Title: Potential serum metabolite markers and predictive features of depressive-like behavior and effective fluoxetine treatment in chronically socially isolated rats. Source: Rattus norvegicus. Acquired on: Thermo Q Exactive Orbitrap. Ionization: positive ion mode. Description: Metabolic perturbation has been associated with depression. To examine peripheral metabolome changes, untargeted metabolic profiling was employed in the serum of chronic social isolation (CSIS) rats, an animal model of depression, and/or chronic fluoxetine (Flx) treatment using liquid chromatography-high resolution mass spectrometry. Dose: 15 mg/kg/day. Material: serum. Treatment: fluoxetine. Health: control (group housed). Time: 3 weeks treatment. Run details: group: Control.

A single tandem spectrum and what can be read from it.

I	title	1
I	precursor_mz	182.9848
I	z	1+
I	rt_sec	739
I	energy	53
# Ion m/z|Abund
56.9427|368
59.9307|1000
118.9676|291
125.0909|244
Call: Likely inorganic or metal-containing ion.
